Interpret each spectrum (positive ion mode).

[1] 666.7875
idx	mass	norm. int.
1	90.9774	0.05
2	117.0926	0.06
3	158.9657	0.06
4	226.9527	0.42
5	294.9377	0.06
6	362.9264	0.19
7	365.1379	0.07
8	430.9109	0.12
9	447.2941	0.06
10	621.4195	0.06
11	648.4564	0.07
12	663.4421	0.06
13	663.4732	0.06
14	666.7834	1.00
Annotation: Likely inorganic or metal-containing ion. A better scan would help confirm this. RT 595 s.

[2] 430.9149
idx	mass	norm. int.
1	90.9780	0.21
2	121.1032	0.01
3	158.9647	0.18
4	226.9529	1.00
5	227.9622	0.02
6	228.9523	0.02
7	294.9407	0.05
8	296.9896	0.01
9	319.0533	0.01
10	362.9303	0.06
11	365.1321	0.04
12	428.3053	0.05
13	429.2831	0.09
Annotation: Likely inorganic or metal-containing ion. RT 594 s.

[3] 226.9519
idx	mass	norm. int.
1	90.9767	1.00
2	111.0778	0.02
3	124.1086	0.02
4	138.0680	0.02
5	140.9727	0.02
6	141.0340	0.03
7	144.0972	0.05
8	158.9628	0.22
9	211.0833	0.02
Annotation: Likely inorganic or metal-containing ion. RT 582 s.

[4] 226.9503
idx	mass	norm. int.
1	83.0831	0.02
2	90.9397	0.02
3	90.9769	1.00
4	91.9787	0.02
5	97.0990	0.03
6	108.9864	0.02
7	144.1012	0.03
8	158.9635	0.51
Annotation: Probably not a sample metabolite as such: salt cluster ion, C3HO4F3Na3+. A better scan would help confirm this. RT 578 s.

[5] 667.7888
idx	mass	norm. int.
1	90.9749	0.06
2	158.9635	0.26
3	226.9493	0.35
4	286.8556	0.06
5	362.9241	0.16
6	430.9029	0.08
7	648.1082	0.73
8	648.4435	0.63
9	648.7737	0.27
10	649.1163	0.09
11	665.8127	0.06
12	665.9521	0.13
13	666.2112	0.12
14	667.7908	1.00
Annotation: Likely inorganic or metal-containing ion. A better scan would help confirm this. RT 591 s.

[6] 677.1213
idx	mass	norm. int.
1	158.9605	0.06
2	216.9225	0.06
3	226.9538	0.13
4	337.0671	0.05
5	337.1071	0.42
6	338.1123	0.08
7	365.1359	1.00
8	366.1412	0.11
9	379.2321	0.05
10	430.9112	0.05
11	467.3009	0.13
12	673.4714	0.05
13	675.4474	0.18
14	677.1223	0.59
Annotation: No confident formula. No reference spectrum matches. RT 607 s.

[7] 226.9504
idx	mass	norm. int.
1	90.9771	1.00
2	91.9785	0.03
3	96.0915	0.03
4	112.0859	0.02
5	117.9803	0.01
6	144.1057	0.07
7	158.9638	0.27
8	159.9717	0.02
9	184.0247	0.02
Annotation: Likely inorganic or metal-containing ion. RT 594 s.

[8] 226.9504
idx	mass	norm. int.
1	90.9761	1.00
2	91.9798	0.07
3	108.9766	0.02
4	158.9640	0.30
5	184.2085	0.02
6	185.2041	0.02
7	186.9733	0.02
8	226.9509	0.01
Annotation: Likely inorganic or metal-containing ion. RT 599 s.

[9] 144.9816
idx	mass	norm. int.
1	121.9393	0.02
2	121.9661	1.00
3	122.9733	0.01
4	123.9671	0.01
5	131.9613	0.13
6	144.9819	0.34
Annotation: Likely inorganic or metal-containing ion. RT 595 s.

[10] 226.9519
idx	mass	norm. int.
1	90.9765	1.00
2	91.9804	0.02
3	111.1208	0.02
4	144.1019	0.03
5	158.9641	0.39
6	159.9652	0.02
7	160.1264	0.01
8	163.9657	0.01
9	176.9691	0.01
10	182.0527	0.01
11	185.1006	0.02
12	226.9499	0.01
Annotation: Probably not a sample metabolite as such: salt cluster ion, C3HO4F3Na3+. RT 589 s.

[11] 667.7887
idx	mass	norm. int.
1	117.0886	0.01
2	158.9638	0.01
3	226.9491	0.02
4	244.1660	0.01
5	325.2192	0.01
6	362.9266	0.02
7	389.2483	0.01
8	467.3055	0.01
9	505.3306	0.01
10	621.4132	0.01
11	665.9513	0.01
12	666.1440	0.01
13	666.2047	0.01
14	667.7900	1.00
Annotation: Likely inorganic or metal-containing ion. A better scan would help confirm this. RT 599 s.

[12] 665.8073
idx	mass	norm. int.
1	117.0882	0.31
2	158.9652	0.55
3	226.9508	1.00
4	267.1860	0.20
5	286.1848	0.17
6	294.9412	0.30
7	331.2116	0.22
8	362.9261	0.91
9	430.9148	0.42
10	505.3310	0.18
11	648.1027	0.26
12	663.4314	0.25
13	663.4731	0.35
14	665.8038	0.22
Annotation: Likely inorganic or metal-containing ion. A better scan would help confirm this. RT 595 s.

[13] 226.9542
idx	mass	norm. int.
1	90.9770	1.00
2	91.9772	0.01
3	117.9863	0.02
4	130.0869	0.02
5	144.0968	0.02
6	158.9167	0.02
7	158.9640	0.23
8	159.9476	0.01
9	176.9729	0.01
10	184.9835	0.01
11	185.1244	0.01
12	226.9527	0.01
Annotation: Probably not a sample metabolite as such: salt cluster ion, C3HO4F3Na3+. RT 609 s.

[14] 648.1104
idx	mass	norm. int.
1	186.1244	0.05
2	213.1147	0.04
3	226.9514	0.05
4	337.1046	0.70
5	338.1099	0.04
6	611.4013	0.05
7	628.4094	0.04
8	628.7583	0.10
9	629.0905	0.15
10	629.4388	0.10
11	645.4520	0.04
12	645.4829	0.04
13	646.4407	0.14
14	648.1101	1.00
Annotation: Tentative formulas, best first: C20H31N3O17PS+ (44% of fragment height). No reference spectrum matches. RT 578 s.

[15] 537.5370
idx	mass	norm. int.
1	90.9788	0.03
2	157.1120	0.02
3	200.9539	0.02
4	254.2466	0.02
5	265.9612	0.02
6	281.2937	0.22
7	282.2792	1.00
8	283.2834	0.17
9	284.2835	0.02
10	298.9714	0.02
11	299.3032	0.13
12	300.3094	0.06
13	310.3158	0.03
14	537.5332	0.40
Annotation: Tentatively N-[2-(hexadecanoylamino)ethyl]hexadecanamide, CCCCCCCCCCCCCCCC(=O)NCCNC(=O)CCCCCCCCCCCCCCC or a related isomer (C34H68N2O2, [M+H]+). A better scan would help confirm this. RT 627 s.
Possible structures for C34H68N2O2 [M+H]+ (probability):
- N-[2-(hexadecanoylamino)ethyl]hexadecanamide, CCCCCCCCCCCCCCCC(=O)NCCNC(=O)CCCCCCCCCCCCCCC 0.66
- none of these 0.34
Fragment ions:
- 537.5332 = C34H69N2O2+ (precursor)
- 282.2792 = C18H36NO+
- 281.2937 = C18H37N2+

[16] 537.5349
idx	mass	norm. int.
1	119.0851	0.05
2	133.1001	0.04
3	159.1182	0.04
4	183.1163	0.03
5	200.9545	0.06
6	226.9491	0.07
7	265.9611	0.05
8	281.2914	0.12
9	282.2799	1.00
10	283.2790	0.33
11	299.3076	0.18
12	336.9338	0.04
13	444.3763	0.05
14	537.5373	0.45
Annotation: Best ion formula, uncertain: C34H69N2O2+. RT 626 s.

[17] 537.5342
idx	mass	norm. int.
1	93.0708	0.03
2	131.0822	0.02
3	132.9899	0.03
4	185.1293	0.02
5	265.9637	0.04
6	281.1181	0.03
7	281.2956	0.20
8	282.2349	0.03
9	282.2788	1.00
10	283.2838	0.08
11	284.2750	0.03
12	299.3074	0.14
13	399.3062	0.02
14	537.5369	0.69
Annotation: Tentatively N-[2-(hexadecanoylamino)ethyl]hexadecanamide, CCCCCCCCCCCCCCCC(=O)NCCNC(=O)CCCCCCCCCCCCCCC or a related isomer (C34H68N2O2, [M+H]+). A better scan would help confirm this. RT 626 s.
Possible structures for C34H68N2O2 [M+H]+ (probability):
- N-[2-(hexadecanoylamino)ethyl]hexadecanamide, CCCCCCCCCCCCCCCC(=O)NCCNC(=O)CCCCCCCCCCCCCCC 0.70
- none of these 0.30
Fragment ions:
- 537.5369 = C34H69N2O2+ (precursor)
- 282.2788 = C18H36NO+
- 281.2956 = C18H37N2+

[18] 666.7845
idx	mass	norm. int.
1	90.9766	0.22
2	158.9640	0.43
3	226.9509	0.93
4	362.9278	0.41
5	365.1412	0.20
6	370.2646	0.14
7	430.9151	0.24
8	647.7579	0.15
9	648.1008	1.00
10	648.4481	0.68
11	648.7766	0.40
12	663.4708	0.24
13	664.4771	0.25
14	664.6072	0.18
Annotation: Likely inorganic or metal-containing ion. A better scan would help confirm this. RT 591 s.

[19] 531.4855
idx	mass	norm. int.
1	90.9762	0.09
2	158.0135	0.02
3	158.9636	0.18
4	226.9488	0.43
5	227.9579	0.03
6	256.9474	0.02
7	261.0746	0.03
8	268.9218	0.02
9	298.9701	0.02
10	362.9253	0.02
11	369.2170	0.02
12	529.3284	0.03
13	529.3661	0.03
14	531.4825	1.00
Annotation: Composition C32H64N2NaO2+; not identified further. Another ion of the same compound would help confirm this. RT 580 s.

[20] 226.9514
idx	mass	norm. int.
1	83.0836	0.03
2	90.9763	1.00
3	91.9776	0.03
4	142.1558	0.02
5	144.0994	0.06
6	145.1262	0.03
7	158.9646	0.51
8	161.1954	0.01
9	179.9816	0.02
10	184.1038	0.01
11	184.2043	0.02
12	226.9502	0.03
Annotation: Likely inorganic or metal-containing ion. RT 608 s.

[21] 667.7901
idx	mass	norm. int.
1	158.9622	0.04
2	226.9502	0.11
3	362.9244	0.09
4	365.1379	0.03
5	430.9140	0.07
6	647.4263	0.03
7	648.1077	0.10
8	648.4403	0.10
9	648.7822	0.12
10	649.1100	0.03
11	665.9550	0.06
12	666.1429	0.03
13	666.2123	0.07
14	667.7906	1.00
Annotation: Likely inorganic or metal-containing ion. A better scan would help confirm this. RT 592 s.

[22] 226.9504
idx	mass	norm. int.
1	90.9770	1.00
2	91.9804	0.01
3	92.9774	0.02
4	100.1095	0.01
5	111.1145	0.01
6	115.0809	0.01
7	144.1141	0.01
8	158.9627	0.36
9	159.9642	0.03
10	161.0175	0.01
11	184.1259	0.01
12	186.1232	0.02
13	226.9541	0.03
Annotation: Likely inorganic or metal-containing ion. RT 587 s.

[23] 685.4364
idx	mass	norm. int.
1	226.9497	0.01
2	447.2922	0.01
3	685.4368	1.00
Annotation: Composition C42H63NaO4P+; not identified further. Another ion of the same compound would help confirm this. RT 617 s.

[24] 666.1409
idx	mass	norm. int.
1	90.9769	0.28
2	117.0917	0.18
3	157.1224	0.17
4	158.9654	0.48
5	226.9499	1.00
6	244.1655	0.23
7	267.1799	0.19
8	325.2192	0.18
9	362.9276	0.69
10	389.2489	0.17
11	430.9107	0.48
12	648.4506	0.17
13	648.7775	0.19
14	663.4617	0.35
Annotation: Likely inorganic or metal-containing ion. RT 594 s.

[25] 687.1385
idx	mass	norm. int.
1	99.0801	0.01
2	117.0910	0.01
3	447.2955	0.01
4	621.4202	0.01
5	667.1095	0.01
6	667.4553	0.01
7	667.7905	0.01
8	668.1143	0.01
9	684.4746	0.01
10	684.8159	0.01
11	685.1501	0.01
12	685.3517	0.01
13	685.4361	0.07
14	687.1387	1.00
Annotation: Low-mass fragments fit 117.0910 C6H13O2+, 99.0801 C6H11O+. No confident formula. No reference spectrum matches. RT 612 s.

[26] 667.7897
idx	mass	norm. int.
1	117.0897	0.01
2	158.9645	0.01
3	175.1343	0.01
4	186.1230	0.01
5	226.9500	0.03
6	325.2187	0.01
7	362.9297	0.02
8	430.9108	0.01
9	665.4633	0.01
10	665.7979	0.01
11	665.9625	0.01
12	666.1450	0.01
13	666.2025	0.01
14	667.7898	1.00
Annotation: Likely inorganic or metal-containing ion. A better scan would help confirm this. RT 598 s.

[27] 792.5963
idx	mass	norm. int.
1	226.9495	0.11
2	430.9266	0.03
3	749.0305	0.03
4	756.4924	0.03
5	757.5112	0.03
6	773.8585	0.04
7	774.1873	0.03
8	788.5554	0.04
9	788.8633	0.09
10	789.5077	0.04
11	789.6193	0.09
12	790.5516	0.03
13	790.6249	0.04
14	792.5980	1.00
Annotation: Composition C44H83NNaO9+; not identified further. Another ion of the same compound would help confirm this. RT 578 s.

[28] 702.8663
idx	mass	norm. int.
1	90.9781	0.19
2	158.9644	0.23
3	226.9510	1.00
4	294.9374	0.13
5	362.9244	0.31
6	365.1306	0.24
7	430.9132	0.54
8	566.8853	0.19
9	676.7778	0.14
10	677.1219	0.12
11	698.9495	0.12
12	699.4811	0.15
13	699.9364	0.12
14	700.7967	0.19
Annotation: Probably not a sample metabolite as such: salt cluster ion, C10H6O16F6Na9+. A better scan would help confirm this. RT 605 s.

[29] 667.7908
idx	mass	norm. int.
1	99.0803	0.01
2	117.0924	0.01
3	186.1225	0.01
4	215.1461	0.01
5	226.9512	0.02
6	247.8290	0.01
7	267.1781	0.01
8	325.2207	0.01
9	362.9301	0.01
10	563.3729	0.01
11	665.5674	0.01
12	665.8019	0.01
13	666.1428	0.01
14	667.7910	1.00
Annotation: Likely inorganic or metal-containing ion. A better scan would help confirm this. RT 600 s.

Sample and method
Sample origin: Homo sapiens
Acquired on: maXis
Study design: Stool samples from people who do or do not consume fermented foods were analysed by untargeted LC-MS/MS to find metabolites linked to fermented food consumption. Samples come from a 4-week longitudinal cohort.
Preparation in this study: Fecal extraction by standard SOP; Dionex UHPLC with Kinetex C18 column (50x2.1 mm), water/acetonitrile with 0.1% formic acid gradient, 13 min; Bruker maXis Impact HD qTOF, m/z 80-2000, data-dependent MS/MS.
Material: feces
Title: Danone fermentation study
